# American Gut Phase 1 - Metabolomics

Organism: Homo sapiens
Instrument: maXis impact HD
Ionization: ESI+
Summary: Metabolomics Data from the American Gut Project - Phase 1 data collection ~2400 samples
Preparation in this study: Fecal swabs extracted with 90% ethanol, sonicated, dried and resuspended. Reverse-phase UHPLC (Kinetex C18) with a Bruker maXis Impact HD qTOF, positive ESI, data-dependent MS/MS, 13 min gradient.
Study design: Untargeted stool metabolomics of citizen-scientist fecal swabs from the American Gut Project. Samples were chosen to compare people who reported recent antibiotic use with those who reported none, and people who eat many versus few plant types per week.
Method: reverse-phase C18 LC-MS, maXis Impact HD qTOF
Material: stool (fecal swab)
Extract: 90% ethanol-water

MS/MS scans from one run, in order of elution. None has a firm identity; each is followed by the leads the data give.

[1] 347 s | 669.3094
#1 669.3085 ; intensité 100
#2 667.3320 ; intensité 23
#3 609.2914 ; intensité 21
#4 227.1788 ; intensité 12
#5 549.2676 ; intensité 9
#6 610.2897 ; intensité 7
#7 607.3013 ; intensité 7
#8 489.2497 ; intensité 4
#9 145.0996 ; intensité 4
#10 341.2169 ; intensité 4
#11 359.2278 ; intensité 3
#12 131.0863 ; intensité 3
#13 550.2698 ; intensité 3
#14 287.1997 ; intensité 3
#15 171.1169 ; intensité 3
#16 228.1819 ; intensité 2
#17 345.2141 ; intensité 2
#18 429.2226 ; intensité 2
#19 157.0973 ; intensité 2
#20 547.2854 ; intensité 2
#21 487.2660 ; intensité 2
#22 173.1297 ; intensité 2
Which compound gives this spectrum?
Best ion formula, uncertain: C31H50NaO14+. A better scan would help confirm this.

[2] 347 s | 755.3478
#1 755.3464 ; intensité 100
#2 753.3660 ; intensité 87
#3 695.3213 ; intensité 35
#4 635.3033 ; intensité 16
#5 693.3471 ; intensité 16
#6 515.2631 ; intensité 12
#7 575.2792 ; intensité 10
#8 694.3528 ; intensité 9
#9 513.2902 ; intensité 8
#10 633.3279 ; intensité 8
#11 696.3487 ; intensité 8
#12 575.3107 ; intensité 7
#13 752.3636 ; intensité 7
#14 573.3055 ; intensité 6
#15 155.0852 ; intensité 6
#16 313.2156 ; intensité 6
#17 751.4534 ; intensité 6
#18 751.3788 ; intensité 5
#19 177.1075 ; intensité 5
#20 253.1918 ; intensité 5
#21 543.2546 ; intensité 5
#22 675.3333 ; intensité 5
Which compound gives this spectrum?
Best ion formula, uncertain: C35H56NaO16+. Another ion of the same compound would help confirm this. (p = 0.65).
Annotated peaks: 155.0852 = C12H11+; 313.2156 = C21H29O2+; 513.2902 = C23H45O12+; 515.2631 = C27H40NaO8+; 543.2546 = C28H40NaO9+; 575.2792 = C29H44NaO10+; 675.3333 = C34H52NaO12+; 693.3471 = C34H54NaO13+; 694.3528 = C34H55NaO13+•; 695.3213 = C33H52NaO14+; 755.3464 = C35H56NaO16+ (precursor)

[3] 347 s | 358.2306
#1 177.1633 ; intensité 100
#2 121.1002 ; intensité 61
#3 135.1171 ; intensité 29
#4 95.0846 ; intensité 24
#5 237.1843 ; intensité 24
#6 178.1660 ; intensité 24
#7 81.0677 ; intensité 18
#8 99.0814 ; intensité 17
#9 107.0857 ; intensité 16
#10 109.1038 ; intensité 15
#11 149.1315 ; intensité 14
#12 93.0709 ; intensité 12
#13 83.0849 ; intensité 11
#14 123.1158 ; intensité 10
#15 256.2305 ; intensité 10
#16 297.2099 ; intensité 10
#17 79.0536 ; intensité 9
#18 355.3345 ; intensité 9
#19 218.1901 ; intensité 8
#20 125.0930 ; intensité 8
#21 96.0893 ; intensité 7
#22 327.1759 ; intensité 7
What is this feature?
Best ion formula, uncertain: C21H32N3S+. (p = 0.55).
Annotated peaks: 79.0536 = C6H7+; 83.0849 = C6H11+; 95.0846 = C7H11+; 107.0857 = C8H11+; 121.1002 = C9H13+; 123.1158 = C9H15+; 135.1171 = C10H15+; 149.1315 = C11H17+; 177.1633 = C13H21+; 218.1901 = C15H24N+
Chance of each structure for C21H31N3S [M+H]+: CC(C=CC1=C(C)CCCC1(C)C)=CC=CC(C)=CC=NNC(N)=S (0.20); none of these (0.80)

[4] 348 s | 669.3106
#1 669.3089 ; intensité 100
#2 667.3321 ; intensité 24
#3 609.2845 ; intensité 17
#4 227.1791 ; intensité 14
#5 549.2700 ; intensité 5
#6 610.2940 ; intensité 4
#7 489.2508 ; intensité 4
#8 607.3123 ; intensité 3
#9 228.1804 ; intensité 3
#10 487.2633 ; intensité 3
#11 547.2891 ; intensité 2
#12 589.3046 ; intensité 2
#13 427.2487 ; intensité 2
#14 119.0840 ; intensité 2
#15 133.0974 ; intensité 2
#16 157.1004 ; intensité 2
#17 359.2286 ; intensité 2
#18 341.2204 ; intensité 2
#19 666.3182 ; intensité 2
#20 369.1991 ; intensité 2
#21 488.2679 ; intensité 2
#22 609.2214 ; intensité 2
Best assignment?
Best ion formula, uncertain: C31H50NaO14+. A better scan would help confirm this. (p = 0.82).
Annotated peaks: 157.1004 = C12H13+; 227.1791 = C17H23+; 487.2633 = C26H40NaO7+; 489.2508 = C20H41O13+; 549.2700 = C29H41O10+; 609.2845 = C29H46NaO12+; 669.3089 = C31H50NaO14+ (precursor)

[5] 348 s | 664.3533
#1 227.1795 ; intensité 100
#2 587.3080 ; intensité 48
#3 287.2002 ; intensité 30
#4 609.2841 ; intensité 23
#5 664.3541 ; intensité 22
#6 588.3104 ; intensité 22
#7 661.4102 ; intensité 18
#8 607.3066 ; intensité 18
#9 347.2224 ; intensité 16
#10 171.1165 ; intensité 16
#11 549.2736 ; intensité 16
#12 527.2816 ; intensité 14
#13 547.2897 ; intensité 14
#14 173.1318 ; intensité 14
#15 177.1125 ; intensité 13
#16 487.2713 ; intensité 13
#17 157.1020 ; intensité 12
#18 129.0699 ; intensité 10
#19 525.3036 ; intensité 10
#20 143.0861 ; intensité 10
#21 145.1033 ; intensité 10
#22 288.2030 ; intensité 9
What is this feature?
Best ion formula, uncertain: C31H54NO14+. Another ion of the same compound would help confirm this. (p = 0.75).
Annotated peaks: 129.0699 = C10H9+; 143.0861 = C11H11+; 171.1165 = C13H15+; 173.1318 = C13H17+; 227.1795 = C17H23+; 287.2002 = C19H27O2+; 347.2224 = C21H31O4+; 487.2713 = C21H43O12+; 525.3036 = C28H45O9+; 527.2816 = C27H43O10+; 547.2897 = C30H43O9+; 549.2736 = C25H43NO12+•; 587.3080 = C29H47O12+; 664.3541 = C31H54NO14+ (precursor)

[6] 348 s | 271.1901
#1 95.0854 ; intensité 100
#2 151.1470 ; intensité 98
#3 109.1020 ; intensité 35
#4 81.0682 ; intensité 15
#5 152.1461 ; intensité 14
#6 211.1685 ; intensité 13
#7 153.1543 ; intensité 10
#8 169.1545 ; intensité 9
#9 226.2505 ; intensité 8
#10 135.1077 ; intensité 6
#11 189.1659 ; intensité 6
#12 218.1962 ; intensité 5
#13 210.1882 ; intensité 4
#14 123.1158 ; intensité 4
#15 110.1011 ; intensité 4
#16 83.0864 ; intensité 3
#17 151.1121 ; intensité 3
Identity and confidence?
Best ion formula, uncertain: C15H27O4+. A better scan would help confirm this. (p = 0.89).
Annotated peaks: 95.0854 = C7H11+; 123.1158 = C9H15+; 151.1470 = C11H19+; 211.1685 = C13H23O2+

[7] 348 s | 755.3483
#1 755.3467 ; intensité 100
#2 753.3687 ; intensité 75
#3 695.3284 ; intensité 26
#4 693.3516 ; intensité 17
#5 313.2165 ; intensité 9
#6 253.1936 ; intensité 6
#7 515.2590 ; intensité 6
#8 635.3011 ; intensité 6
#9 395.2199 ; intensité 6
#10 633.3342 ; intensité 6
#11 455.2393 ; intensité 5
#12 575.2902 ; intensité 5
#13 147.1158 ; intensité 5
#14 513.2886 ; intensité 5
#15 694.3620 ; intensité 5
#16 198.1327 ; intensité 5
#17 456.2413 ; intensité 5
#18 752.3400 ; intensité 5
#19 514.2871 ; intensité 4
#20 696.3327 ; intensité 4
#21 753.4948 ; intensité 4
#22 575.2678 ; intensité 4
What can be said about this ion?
Losses from the precursor: C2H4O2 to 695.3284. Small ions: 147.1158 C11H15+.

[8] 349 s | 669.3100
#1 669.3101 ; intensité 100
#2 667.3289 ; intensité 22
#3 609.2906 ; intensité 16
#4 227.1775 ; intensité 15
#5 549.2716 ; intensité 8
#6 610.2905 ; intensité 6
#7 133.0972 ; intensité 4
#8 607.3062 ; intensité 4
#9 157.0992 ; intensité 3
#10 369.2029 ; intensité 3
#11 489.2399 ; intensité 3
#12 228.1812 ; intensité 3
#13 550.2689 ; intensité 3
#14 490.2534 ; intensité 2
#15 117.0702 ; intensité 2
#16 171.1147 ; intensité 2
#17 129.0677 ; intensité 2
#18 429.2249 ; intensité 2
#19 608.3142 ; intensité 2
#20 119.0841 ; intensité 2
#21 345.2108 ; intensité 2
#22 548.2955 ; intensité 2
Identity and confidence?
Best ion formula, uncertain: C31H50NaO14+. (p = 0.71).
Annotated peaks: 117.0702 = C9H9+; 369.2029 = C21H30NaO4+; 429.2249 = C23H34NaO6+; 490.2534 = C25H39NaO8+•; 549.2716 = C29H41O10+; 607.3062 = C30H48NaO11+; 669.3101 = C31H50NaO14+ (precursor)

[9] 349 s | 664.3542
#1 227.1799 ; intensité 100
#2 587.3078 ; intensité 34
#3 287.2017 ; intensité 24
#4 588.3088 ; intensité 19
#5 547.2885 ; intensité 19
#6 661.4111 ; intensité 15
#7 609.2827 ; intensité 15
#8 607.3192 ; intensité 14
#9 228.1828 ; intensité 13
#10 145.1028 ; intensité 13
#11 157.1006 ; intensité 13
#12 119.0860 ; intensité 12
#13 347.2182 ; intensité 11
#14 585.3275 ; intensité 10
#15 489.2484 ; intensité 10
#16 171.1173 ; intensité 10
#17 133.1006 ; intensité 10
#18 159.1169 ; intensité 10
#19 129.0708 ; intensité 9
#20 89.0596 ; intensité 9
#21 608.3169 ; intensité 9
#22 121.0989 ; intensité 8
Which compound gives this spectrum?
Best ion formula, uncertain: C31H54NO14+. Another ion of the same compound would help confirm this. (p = 0.77).
Annotated peaks: 89.0596 = C4H9O2+; 119.0860 = C9H11+; 133.1006 = C10H13+; 157.1006 = C12H13+; 159.1169 = C12H15+; 171.1173 = C13H15+; 227.1799 = C17H23+; 287.2017 = C19H27O2+; 547.2885 = C30H43O9+; 585.3275 = C30H49O11+; 587.3078 = C29H47O12+; 607.3192 = C28H49NO13+•

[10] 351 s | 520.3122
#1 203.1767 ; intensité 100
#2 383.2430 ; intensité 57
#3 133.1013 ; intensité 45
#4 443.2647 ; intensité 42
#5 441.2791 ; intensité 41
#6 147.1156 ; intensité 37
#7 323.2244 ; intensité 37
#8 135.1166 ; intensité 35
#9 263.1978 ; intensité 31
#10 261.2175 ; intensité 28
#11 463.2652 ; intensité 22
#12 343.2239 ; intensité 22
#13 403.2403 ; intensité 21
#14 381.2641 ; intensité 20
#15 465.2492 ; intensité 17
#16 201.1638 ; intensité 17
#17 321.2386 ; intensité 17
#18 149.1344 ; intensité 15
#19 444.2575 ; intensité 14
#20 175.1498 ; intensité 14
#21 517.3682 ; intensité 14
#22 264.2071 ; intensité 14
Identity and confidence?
Composition C25H46NO10+; not identified further. A better scan would help confirm this.

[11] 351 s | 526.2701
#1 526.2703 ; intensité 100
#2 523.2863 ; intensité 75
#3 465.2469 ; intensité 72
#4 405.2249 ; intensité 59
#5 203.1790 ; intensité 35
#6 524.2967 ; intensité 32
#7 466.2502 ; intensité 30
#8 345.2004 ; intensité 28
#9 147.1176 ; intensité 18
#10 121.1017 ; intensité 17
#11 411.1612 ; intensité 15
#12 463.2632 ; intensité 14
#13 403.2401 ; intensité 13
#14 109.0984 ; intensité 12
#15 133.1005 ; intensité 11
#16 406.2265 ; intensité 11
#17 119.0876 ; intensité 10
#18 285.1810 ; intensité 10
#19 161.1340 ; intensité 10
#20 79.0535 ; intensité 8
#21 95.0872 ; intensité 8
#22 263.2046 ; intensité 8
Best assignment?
Small ions: 133.1005 C10H13+, 121.1017 C9H13+, 79.0535 C6H7+.

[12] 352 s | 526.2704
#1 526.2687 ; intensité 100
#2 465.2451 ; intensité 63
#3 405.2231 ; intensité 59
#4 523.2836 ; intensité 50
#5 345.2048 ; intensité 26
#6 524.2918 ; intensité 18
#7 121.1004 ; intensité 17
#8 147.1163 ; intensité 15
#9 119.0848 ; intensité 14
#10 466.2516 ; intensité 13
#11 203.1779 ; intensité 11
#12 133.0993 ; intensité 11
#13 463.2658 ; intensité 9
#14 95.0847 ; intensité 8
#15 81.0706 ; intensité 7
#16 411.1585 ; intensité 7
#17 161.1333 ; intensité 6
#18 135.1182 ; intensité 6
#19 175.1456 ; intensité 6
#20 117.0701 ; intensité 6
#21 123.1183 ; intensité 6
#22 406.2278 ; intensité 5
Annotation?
Small ions: 147.1163 C11H15+, 121.1004 C9H13+, 119.0848 C9H11+, 117.0701 C9H9+, 95.0847 C7H11+, 81.0706 C6H9+.

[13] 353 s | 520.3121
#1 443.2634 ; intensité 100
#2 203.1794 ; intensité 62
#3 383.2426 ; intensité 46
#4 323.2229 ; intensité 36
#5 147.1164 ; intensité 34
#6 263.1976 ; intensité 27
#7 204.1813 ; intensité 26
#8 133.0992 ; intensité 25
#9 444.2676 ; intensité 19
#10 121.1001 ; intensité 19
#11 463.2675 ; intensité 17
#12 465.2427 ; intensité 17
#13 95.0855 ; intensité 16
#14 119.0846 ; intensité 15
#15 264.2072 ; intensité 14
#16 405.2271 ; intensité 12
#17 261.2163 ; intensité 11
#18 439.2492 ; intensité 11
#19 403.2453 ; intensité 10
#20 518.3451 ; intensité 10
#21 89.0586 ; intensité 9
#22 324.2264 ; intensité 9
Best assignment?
Composition C25H46NO10+; not identified further. A better scan would help confirm this. (p = 0.93).
Annotated peaks: 89.0586 = C4H9O2+; 95.0855 = C7H11+; 119.0846 = C9H11+; 121.1001 = C9H13+; 147.1164 = C11H15+; 203.1794 = C15H23+; 264.2072 = C17H28O2+•; 323.2229 = C19H31O4+; 383.2426 = C21H35O6+; 403.2453 = C24H35O5+; 405.2271 = C23H33O6+; 443.2634 = C23H39O8+

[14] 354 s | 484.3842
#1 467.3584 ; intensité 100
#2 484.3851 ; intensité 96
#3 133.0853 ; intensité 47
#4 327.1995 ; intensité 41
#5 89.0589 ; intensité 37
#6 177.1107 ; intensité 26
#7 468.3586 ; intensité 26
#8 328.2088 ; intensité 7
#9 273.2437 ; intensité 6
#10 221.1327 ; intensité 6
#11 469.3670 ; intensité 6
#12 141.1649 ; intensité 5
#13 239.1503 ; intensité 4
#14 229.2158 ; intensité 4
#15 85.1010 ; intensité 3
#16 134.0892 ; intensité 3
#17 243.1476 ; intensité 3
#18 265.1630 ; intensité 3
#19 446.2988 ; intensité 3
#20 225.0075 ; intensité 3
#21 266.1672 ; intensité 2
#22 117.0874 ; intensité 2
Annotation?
Tentatively CCCCCCCCCCOCCOCCOCCOCCOCCOCCOCCO or a related isomer (C24H50O8, [M+NH4]+). Class: Organooxygen compounds. (p = 0.58).
Annotated peaks: 89.0589 = C4H9O2+; 133.0853 = C6H13O3+; 327.1995 = C14H31O8+; 467.3584 = C24H51O8+; 484.3851 = C24H54NO8+ (precursor)
Chance of each structure for C24H50O8 [M+NH4]+: CCCCCCCCCCOCCOCCOCCOCCOCCOCCOCCO (0.58); CC(C)CCCCCCCOCCOCCOCCOCCOCCOCCOCCO (0.06); none of these (0.36)

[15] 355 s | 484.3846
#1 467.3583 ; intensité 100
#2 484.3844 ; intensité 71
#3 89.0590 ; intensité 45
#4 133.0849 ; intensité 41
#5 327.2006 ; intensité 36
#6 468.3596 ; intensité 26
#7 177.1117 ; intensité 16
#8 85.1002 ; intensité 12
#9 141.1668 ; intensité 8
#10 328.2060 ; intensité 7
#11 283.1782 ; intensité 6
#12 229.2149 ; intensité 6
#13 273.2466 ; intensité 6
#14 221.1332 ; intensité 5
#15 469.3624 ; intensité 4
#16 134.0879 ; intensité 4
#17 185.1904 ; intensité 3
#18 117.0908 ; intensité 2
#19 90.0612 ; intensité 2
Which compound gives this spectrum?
Tentatively CCCCCCCCCCOCCOCCOCCOCCOCCOCCOCCO or a related isomer (C24H50O8, [M+NH4]+). Class: Organooxygen compounds. (p = 0.58).
Annotated peaks: 85.1002 = C6H13+; 89.0590 = C4H9O2+; 133.0849 = C6H13O3+; 229.2149 = C14H29O2+; 327.2006 = C14H31O8+; 467.3583 = C24H51O8+; 484.3844 = C24H54NO8+ (precursor)
Chance of each structure for C24H50O8 [M+NH4]+: CCCCCCCCCCOCCOCCOCCOCCOCCOCCOCCO (0.58); CC(C)CCCCCCCOCCOCCOCCOCCOCCOCCOCCO (0.06); none of these (0.36)
